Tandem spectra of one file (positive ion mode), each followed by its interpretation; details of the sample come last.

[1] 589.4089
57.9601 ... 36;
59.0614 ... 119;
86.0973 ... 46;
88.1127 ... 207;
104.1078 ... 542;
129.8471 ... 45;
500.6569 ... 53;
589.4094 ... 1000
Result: Tentative composition C33H58NaO7+. Another ion of the same compound would help confirm this. Retention 474 s.

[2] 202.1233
145.0888 ... 11;
173.0840 ... 15;
174.0918 ... 437 C11H12NO+ loss of C2H4;
175.0951 ... 40;
202.1231 ... 1000 C13H16NO+ precursor
Result: Tentatively 6-ethoxy-2,4-dimethylquinoline, CCOc1ccc2nc(C)cc(C)c2c1 (C13H15NO, [M+H]+). Estimated probability 0.67. Retention 471 s.
Ranked candidates for C13H15NO [M+H]+: 6-ethoxy-2,4-dimethylquinoline, CCOc1ccc2nc(C)cc(C)c2c1, p=0.67; not listed, p=0.33

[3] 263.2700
86.0972 ... 138 C5H12N+;
91.9288 ... 34;
132.1388 ... 1000 C7H18NO+;
133.1423 ... 44;
219.1749 ... 189
Result: Tentative composition C14H35N2O2+. Estimated probability 0.78. Retention 474 s.

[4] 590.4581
59.0613 ... 101;
60.0817 ... 51 C3H10N+;
86.0973 ... 245 C5H12N+;
88.1130 ... 25;
91.9311 ... 96;
102.1286 ... 165 C6H16N+;
104.1077 ... 1000 C5H14NO+;
105.1110 ... 26;
125.0002 ... 112 C2H6O4P+;
132.1392 ... 62 C7H18NO+;
184.0739 ... 180;
590.4563 ... 382 C32H65NO6P+ precursor
Result: Probably LPC O-24:2, C32H64NO6P, as [M+H]+. Estimated probability 0.80. Retention 457 s.

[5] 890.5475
86.0971 ... 188 C5H12N+;
91.9316 ... 21;
125.0003 ... 99;
184.0738 ... 1000;
198.0899 ... 24;
573.4949 ... 21
Result: Tentative composition C47H82NNaO11P+. Another ion of the same compound would help confirm this. Estimated probability 0.61. Retention 470 s.

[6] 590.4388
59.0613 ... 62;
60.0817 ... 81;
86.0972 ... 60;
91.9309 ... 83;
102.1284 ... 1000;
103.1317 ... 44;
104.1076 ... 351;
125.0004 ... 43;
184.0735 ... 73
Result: Fragments with one fitting formula: 104.1076 C5H14NO+, 102.1284 C6H16N+, 86.0972 C5H12N+, 60.0817 C3H10N+, 59.0613 C2H7N2+. Possible markers: 104.1076 (choline). Candidate ion formulas, none certain: C30H60N3O8+, score 0.13. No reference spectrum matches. Retention 449 s.

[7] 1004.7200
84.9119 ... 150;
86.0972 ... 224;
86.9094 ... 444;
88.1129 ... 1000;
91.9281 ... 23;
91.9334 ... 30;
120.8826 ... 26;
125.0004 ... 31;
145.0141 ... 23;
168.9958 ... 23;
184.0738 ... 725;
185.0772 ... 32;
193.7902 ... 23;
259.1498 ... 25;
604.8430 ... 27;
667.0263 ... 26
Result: Fragments with one fitting formula: 88.1129 C5H14N+, 86.0972 C5H12N+. Formula: undetermined. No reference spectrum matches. Retention 463 s.

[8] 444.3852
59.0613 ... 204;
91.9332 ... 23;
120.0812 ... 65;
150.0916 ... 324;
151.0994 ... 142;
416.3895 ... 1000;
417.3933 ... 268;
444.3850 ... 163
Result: Precursor loses CO to 416.3895. Candidate ion formulas, none certain: C29H50NO2+, score 0.62. If right, neutral C29H49NO2, [M+H]+. If C29H50NO2+: fragment formulas: 416.3895 C28H50NO+, 150.0916 C9H12NO+, 120.0812 C8H10N+. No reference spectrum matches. Retention 452 s.

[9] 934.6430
83.0499 ... 343 C5H7O+;
107.0497 ... 537 C7H7O+ hydroxybenzyl;
149.0600 ... 265 C9H9O2+;
163.1120 ... 1000 C11H15O+;
184.0740 ... 86;
205.1222 ... 78 C13H17O2+;
219.1746 ... 696 C15H23O+ (*Cc1cc(C(C)(C)C)c(O)c(C(C)(C)C)c1);
267.1229 ... 67 C14H19O5+;
415.1758 ... 798 C23H27O7+;
416.1795 ... 132;
471.2385 ... 623;
472.2422 ... 101;
527.3016 ... 770 C31H43O7+;
528.3043 ... 142;
563.2280 ... 188;
581.2377 ... 70 C32H37O10+;
583.3639 ... 108 C35H51O7+;
619.2910 ... 116;
637.3023 ... 250 C36H45O10+;
638.3063 ... 67;
639.4248 ... 74 C39H59O7+;
675.3526 ... 188;
693.3652 ... 395 C40H53O10+;
694.3713 ... 107;
731.4160 ... 253;
732.4186 ... 69;
749.4275 ... 376 C44H61O10+;
750.4305 ... 134
Result: [M+NH4]+ of C56H84O10, probably CC(C)(C)c1cc(CCC(=O)OCC(CO)(COC(=O)CCc2cc(C(C)(C)C)c(O)c(C(C)(C)C)c2)COC(=O)CCc2cc(C(C)(C)C)c(O)c(C(C)(C)C)c2)cc(C(C)(C)C)c1O. Estimated probability 0.75. Retention 464 s.
Ranked candidates for C56H84O10 [M+NH4]+: CC(C)(C)c1cc(CCC(=O)OCC(CO)(COC(=O)CCc2cc(C(C)(C)C)c(O)c(C(C)(C)C)c2)COC(=O)CCc2cc(C(C)(C)C)c(O)c(C(C)(C)C)c2)cc(C(C)(C)C)c1O, p=0.75; not listed, p=0.25

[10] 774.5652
59.0612 ... 107;
60.0817 ... 45 C3H10N+;
69.0037 ... 21;
72.0174 ... 28;
86.0971 ... 136 C5H12N+;
91.9315 ... 46;
125.0004 ... 44 C2H6O4P+;
177.0233 ... 24;
184.0738 ... 1000;
270.9485 ... 34;
483.1959 ... 28;
621.0669 ... 36;
756.5480 ... 57
Result: Likely formula C42H80NO9P ([M+H]+, ion C42H81NO9P+). Likely class: Glycerophospholipids. Estimated probability 0.84. Retention 449 s.

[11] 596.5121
53.9491 ... 51;
57.0707 ... 128 C4H9+;
59.0613 ... 152;
60.0007 ... 65;
69.0705 ... 79 C5H9+;
71.0863 ... 132 C5H11+;
85.1018 ... 109 C6H13+;
89.0605 ... 1000;
91.9291 ... 85;
97.1020 ... 76 C7H13+;
102.1284 ... 103;
133.0863 ... 378;
177.1128 ... 143;
199.0093 ... 64;
221.1383 ... 71;
354.8615 ... 63;
379.2564 ... 70;
430.3249 ... 70;
579.4835 ... 396 C32H67O8+ loss of NH3
Result: Tentatively CCCCCCCCCCCCCCCCCCOCCOCCOCCOCCOCCOCCOCCO or a related isomer (C32H66O8, [M+NH4]+). Estimated probability 0.58. Retention 469 s.
Ranked candidates for C32H66O8 [M+NH4]+: CCCCCCCCCCCCCCCCCCOCCOCCOCCOCCOCCOCCOCCO, p=0.58; not listed, p=0.42

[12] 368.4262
59.0611 ... 26;
60.0816 ... 117 C3H10N+;
88.1131 ... 26 C5H14N+;
91.9310 ... 22;
99.0517 ... 19;
103.0763 ... 20;
165.8949 ... 17;
263.7731 ... 19;
368.4256 ... 1000 C25H54N+ precursor
Result: Likely formula C25H54N ([M]+, ion C25H54N+). Estimated probability 0.71. Retention 476 s.
Ranked candidates for C25H54N [M]+: docosyl(trimethyl)azanium, CCCCCCCCCCCCCCCCCCCCCC[N+](C)(C)C, p=0.48; not listed, p=0.52

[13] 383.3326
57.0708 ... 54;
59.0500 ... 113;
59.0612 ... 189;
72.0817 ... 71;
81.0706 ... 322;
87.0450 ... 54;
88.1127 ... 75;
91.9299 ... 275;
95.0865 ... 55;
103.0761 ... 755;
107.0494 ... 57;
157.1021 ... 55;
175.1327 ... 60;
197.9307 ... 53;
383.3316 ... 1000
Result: Fragments with one fitting formula: 157.1021 C12H13+, 95.0865 C7H11+, 88.1127 C5H14N+, 87.0450 C4H7O2+, 81.0706 C6H9+, 72.0817 C4H10N+, 59.0612 C2H7N2+, 59.0500 C3H7O+, 57.0708 C4H9+. Formula: undetermined. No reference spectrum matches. Retention 458 s.

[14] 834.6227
59.0614 ... 22;
60.0817 ... 27;
86.0974 ... 151 C5H12N+;
91.9310 ... 24;
125.0001 ... 132 C2H6O4P+;
184.0738 ... 1000;
185.0771 ... 23;
559.0302 ... 31;
591.8340 ... 25;
595.1223 ... 27;
784.5858 ... 42 C44H83NO8P+ loss of CH6O2
Result: A weak lead: PC 37:1;O2, C45H88NO10P, [M+H]+. Estimated probability 0.50. Retention 473 s.

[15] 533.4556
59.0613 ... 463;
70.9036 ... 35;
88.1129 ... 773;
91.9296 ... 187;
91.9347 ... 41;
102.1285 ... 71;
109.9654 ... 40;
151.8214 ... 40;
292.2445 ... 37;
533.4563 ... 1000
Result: The ion is C32H62NaO4+. Another ion of the same compound would help confirm this. Some main peaks are unassigned, so the spectrum may be mixed. Retention 468 s.

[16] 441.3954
57.0709 ... 291 C4H9+;
59.0613 ... 1000;
71.0866 ... 522 C5H11+;
85.1020 ... 212 C6H13+;
88.1130 ... 63;
91.9332 ... 232;
99.0289 ... 45;
100.9268 ... 43;
101.0605 ... 406 C5H9O2+;
102.1283 ... 57;
111.0448 ... 326 C6H7O2+;
129.0551 ... 401 C6H9O3+;
147.0659 ... 253 C6H11O4+;
208.8172 ... 46;
258.7242 ... 50;
289.2200 ... 50;
311.2595 ... 69 C19H35O3+;
418.8079 ... 57;
422.4447 ... 54;
433.7395 ... 56
Result: Likely formula C27H52O4 ([M+H]+, ion C27H53O4+). Estimated probability 0.89. Retention 459 s.
Ranked candidates for C27H52O4 [M+H]+: CCCCCCCCCCCCCOC(=O)CCCCC(=O)OCCCCCCCC (in silico), p=0.14; not listed, p=0.86

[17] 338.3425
55.0553 ... 92 C4H7+;
57.0708 ... 161 C4H9+;
59.0614 ... 330;
67.0550 ... 99 C5H7+;
69.0709 ... 229 C5H9+;
71.9475 ... 76;
81.0706 ... 199 C6H9+;
83.0864 ... 516 C6H11+;
91.9311 ... 422;
94.0537 ... 103;
95.0861 ... 133 C7H11+;
97.1020 ... 390 C7H13+;
100.0766 ... 148 C5H10NO+;
104.9614 ... 85;
109.1016 ... 123 C8H13+;
111.1178 ... 138 C8H15+;
177.1649 ... 101 C13H21+;
205.8733 ... 109;
298.3114 ... 219 C19H40NO+ loss of C3H4;
321.3158 ... 181 C22H41O+ loss of NH3;
338.3424 ... 1000 C22H44NO+ precursor
Result: A weak lead: FA 22:1 amide, C22H43NO, [M+H]+. Estimated probability 0.64. Retention 467 s.

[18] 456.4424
57.0708 ... 65 C4H9+;
59.0613 ... 351;
70.0661 ... 60;
71.0863 ... 77 C5H11+;
85.1020 ... 57 C6H13+;
88.0765 ... 236;
88.1131 ... 56;
91.9309 ... 268;
101.0607 ... 42 C5H9O2+;
102.0920 ... 86;
118.0870 ... 177;
156.1051 ... 42;
197.1144 ... 39;
200.2014 ... 775 C12H26NO+;
201.2050 ... 54;
240.0056 ... 50;
255.0153 ... 44;
283.2641 ... 739 C18H35O2+;
414.2704 ... 168;
415.2710 ... 54;
444.2285 ... 51;
456.4424 ... 1000 C28H58NO3+ precursor
Result: Tentative composition C28H58NO3+. Estimated probability 0.89. Retention 471 s.

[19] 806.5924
59.0613 ... 30;
60.0816 ... 29;
86.0973 ... 223 C5H12N+;
91.9325 ... 100;
125.0000 ... 116 C2H6O4P+;
184.0738 ... 1000;
297.3146 ... 30;
339.2136 ... 25;
370.3435 ... 26;
436.8725 ... 24;
468.0004 ... 26;
756.5562 ... 41 C42H79NO8P+ loss of CH6O2
Result: A weak lead: PC 35:1;O2, C43H84NO10P, [M+H]+. Estimated probability 0.57. Retention 459 s.

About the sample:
Source: Homo sapiens
Mass spectrometer: Q-Exactive
Preparation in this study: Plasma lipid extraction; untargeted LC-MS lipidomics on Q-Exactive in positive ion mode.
Method: positive mode LC-MS, Q-Exactive
Clinical group: normal control
Material: plasma
Title: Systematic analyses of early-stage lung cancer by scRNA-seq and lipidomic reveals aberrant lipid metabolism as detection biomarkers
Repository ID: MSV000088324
